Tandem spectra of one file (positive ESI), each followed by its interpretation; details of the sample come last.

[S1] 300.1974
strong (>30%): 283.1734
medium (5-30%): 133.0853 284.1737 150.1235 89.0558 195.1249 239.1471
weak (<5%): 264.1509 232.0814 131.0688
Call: Best ion formula, uncertain: C19H26NO2+. A better scan would help confirm this. Elutes at 2.0 min.

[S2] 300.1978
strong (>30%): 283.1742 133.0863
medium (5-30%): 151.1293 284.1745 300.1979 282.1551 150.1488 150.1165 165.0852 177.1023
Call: Likely Hexaethylene glycol, OCCOCCOCCOCCOCCOCCO (C12H26O7, [M+NH4]+). Likely class: Organooxygen compounds. Elutes at 2.0 min.
Possible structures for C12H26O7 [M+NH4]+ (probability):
- 0.89 Hexaethylene glycol, OCCOCCOCCOCCOCCOCCO
- 0.11 something else
Assigned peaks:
- 133.0863: C6H13O3+ (*CCOCCOCCO)
- 283.1742: C12H27O7+
- 300.1979: precursor

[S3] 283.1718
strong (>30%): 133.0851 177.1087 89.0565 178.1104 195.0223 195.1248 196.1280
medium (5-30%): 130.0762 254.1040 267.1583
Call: Ion formula C12H27O7+; adduct and structure open. A better scan would help confirm this. Much of the strong signal is not assigned to this ion. Elutes at 2.0 min.

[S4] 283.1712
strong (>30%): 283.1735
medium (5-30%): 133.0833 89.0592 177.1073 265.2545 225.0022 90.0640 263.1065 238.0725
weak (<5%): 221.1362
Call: Ion formula C12H27O7+; adduct and structure open. A better scan would help confirm this. Elutes at 2.0 min.

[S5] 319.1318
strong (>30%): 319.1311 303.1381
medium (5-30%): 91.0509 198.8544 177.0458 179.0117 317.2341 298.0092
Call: Best ion formula, uncertain: C19H20NaO3+. Another ion of the same compound would help confirm this. Elutes at 2.1 min.

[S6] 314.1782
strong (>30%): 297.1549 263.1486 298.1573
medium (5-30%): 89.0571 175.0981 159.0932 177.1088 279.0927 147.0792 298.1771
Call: Ion formula C12H28NO8+; adduct and structure open. A better scan would help confirm this. Much of the strong signal is not assigned to this ion. Elutes at 2.1 min.

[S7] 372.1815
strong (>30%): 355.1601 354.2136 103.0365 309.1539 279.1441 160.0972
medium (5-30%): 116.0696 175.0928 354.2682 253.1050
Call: Best ion formula, uncertain: C21H26NO5+. Elutes at 2.1 min.

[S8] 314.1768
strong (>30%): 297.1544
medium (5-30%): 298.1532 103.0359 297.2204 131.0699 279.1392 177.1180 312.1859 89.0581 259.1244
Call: Ion formula C19H24NO3+; adduct and structure open. A better scan would help confirm this. Elutes at 2.1 min.

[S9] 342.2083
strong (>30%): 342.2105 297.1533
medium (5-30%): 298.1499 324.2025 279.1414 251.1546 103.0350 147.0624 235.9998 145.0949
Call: Candidate ion formulas, none certain: C18H32NO3S+ 0.22. Elutes at 2.2 min.

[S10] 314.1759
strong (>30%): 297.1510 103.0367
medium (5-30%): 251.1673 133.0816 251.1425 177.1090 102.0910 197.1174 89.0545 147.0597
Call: Ion formula C19H24NO3+; adduct and structure open. A better scan would help confirm this. Elutes at 2.2 min.
Assigned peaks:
- 102.0910: C5H12NO+
- 197.1174: C11H17O3+
- 251.1425: C18H19O+
- 297.1510: C19H21O3+

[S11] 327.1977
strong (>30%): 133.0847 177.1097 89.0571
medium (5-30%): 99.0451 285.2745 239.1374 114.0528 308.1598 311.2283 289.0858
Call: Ion formula C14H31O8+; adduct and structure open. A better scan would help confirm this. Elutes at 2.3 min.

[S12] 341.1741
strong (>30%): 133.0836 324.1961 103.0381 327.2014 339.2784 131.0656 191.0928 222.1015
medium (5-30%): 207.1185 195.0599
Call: Best ion formula, uncertain: C21H25O4+. Another ion of the same compound would help confirm this. Much of the strong signal is not assigned to this ion. Elutes at 2.3 min.

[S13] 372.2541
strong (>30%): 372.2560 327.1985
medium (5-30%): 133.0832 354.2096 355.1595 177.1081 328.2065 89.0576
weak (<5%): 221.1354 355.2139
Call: Losses from the precursor: C2H7N to 327.1985. Elutes at 2.3 min.

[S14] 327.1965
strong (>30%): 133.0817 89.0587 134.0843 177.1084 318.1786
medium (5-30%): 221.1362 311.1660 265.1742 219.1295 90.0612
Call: Best ion formula, uncertain: C18H31O3S+. A better scan would help confirm this. Elutes at 2.3 min.

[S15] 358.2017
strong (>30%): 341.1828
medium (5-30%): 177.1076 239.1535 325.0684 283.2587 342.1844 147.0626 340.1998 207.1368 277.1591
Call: Best ion formula, uncertain: C21H28NO4+. A better scan would help confirm this. Much of the strong signal is not assigned to this ion. Elutes at 2.3 min.

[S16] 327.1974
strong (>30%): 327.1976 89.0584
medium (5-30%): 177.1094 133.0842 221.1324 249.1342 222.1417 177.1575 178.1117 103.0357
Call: Best ion formula, uncertain: C18H31O3S+. Elutes at 2.3 min.

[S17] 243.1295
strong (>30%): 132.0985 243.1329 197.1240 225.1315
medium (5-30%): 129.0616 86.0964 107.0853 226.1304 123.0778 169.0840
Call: Losses from the precursor: CH2O2 to 197.1240. Low-mass fragments fit 86.0964 C5H12N+. Possible markers: 86.0964 (leucine or isoleucine immonium). Elutes at 2.3 min.

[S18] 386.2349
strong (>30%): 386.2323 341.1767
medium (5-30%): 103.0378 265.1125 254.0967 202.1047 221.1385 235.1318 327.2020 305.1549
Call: Losses from the precursor: C2H7N to 341.1767. Low-mass fragments fit 103.0378 C4H7O3+. Elutes at 2.3 min.

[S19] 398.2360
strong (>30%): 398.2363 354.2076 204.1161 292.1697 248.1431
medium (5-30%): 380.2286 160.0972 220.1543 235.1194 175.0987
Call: Ion C17H36NO9+, likely [M+H]+ of C17H35NO9; structure open. A better scan would help confirm this. Elutes at 2.3 min.
Assigned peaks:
- 160.0972: C7H14NO3+
- 220.1543: C10H22NO4+
- 235.1194: C10H19O6+
- 354.2076: C15H32NO8+
- 380.2286: C17H34NO8+
- 398.2363: precursor

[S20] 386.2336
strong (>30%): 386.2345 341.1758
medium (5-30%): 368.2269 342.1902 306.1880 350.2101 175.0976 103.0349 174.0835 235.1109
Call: Losses from the precursor: 2 H2O to 350.2101, C2H7N to 341.1758. Elutes at 2.3 min.

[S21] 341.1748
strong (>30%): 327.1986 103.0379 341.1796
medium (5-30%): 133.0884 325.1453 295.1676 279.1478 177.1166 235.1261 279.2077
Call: Best ion formula, uncertain: C21H25O4+. Another ion of the same compound would help confirm this. Much of the strong signal is not assigned to this ion. Elutes at 2.3 min.

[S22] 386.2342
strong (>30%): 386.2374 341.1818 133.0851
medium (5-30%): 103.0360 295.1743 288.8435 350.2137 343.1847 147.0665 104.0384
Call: Losses from the precursor: 2 H2O to 350.2137. Elutes at 2.4 min.

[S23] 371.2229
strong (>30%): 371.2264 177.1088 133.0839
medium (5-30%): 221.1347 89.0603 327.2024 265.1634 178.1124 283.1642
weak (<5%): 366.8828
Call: Best ion formula, uncertain: C16H35O9+. A better scan would help confirm this. Elutes at 2.4 min.

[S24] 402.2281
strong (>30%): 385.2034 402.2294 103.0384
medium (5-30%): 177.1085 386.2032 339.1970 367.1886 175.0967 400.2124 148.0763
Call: Losses from the precursor: NH3 to 385.2034, H2O + NH3 to 367.1886. Low-mass fragments fit 103.0384 C4H7O3+. Elutes at 2.4 min.

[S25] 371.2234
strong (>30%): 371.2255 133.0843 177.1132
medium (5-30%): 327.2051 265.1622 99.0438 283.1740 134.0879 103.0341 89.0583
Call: Likely Octaethylene glycol, OCCOCCOCCOCCOCCOCCOCCOCCO (C16H34O9, [M+H]+). Likely class: Organooxygen compounds. Elutes at 2.4 min.
Possible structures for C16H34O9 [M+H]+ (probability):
- 0.82 Octaethylene glycol, OCCOCCOCCOCCOCCOCCOCCOCCO
- 0.18 something else
Assigned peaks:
- 89.0583: C4H9O2+ (*CCOCCO)
- 99.0438: C5H7O2+
- 133.0843: C6H13O3+ (*CCOCCOCCO)
- 177.1132: C8H17O4+ (*CCOCCOCCOCCO)
- 265.1622: C12H25O6+ (*CCOCCOCCOCCOCCOCCO)
- 283.1740: C12H27O7+ (*OCCOCCOCCOCCOCCOCCO)
- 371.2255: precursor

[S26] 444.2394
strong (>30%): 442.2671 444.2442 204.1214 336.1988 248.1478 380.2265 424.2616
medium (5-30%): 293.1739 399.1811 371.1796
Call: Losses from the precursor: C2H7N to 399.1811, CH2O2 + H2O to 380.2265. Elutes at 2.5 min.

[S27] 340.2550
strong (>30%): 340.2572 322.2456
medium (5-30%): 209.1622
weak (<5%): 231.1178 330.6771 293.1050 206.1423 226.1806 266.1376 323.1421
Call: Ion C18H34N3O3+, likely [M+H]+ of C18H33N3O3; structure open. A better scan would help confirm this. Elutes at 2.5 min.
Possible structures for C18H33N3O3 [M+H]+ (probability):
- 0.35 O=C1CCCCCNC(=O)CCCCCNC(=O)CCCCCN1
- 0.03 1-[4,6-bis(1-hydroxypentyl)-1,3,5-triazin-2-yl]pentan-1-ol, CCCCC(O)c1nc(C(O)CCCC)nc(C(O)CCCC)n1
- 0.62 something else
Assigned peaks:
- 209.1622: C12H21N2O+
- 226.1806: C13H24NO2+
- 322.2456: C18H32N3O2+
- 340.2572: precursor

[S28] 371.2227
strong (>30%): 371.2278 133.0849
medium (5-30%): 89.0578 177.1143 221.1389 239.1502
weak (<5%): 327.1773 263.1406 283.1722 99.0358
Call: Ion formula C16H35O9+; adduct and structure open. A better scan would help confirm this. Elutes at 2.5 min.
Assigned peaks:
- 89.0578: C4H9O2+
- 133.0849: C6H13O3+
- 221.1389: C10H21O5+
- 239.1502: C10H23O6+
- 283.1722: C12H27O7+
- 371.2278: precursor

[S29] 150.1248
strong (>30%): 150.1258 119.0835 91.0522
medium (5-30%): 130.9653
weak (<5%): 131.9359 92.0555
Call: Best ion formula, uncertain: C10H16N+. Elutes at 2.5 min.
Assigned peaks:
- 91.0522: C7H7+
- 119.0835: C9H11+
- 150.1258: precursor

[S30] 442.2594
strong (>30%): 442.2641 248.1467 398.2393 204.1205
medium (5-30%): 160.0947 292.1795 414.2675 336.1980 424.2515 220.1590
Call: Best ion formula, uncertain: C19H40NO10+. A better scan would help confirm this. Elutes at 2.5 min.
Possible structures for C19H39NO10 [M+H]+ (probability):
- 0.12 O=CN(CCOCCOCCOCCO)CCOCCOCCOCCOCCO (in silico)
- 0.88 something else
Assigned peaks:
- 204.1205: C9H18NO4+
- 248.1467: C11H22NO5+
- 336.1980: C15H30NO7+
- 398.2393: C17H36NO9+
- 414.2675: C18H40NO9+
- 424.2515: C19H38NO9+
- 442.2641: precursor

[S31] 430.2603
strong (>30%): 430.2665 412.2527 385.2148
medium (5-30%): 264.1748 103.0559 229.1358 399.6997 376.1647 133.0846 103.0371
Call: Losses from the precursor: H2O to 412.2527. Low-mass fragments fit 103.0371 C4H7O3+. Elutes at 2.5 min.

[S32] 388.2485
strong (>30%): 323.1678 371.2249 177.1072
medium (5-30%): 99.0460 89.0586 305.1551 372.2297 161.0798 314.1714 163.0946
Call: Losses from the precursor: NH3 to 371.2249. Low-mass fragments fit 89.0586 C4H9O2+. Possible markers: 89.0586 (polyethylene glycol unit). Elutes at 2.5 min.

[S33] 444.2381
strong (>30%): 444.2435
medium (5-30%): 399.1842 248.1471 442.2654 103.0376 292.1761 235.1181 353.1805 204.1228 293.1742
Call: Low-mass fragments fit 103.0376 C4H7O3+. Elutes at 2.5 min.

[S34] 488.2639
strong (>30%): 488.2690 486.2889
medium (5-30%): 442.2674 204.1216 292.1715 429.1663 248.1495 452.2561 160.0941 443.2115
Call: No confident match or formula. Elutes at 2.6 min.

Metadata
Organism: Homo sapiens
Acquired on: maXis
Preparation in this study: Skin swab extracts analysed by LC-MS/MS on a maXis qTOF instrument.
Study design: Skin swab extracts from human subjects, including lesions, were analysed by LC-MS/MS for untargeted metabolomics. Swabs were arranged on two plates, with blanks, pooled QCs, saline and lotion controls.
Material: skin swab extract
Dataset: skin swabs
MassIVE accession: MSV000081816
